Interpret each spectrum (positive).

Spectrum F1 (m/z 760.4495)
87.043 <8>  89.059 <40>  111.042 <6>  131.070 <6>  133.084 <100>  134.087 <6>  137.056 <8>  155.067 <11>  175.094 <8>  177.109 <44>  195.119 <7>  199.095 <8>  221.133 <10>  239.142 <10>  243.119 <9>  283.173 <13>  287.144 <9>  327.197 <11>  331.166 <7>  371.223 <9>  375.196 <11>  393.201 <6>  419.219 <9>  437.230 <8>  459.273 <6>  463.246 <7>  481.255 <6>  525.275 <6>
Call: Small ions: 89.059 C4H9O2+, 87.043 C4H7O2+. Possible markers: 89.059 (polyethylene glycol unit). Retention time: 4.5 min.

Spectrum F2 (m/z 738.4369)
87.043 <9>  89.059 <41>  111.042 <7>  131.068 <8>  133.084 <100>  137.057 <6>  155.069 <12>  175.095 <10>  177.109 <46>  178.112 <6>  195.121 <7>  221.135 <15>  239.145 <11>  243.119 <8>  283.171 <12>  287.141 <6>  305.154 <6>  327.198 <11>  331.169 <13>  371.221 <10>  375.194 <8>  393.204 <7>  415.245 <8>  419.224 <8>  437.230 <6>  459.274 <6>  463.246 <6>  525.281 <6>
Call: Small ions: 89.059 C4H9O2+, 87.043 C4H7O2+. Possible markers: 89.059 (polyethylene glycol unit). Retention time: 4.5 min.

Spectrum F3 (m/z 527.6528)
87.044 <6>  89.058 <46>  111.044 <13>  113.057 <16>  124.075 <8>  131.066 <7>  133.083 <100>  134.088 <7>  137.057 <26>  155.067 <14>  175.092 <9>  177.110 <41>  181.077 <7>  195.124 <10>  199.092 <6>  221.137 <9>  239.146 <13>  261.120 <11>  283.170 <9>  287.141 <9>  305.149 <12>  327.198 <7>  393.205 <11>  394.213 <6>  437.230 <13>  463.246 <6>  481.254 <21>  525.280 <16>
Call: Small ions: 89.058 C4H9O2+, 87.044 C4H7O2+. Possible markers: 89.058 (polyethylene glycol unit). Retention time: 4.6 min.

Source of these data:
Source given for the study: food metagenome
Acquired on: maXis
Material: food
Extract: ethanol-water
Method: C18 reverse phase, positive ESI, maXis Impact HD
Dataset: GFOP - Food - Plate1-26;28
Keywords: Food, Global FoodOmics, GFOP, Beverage
Accession: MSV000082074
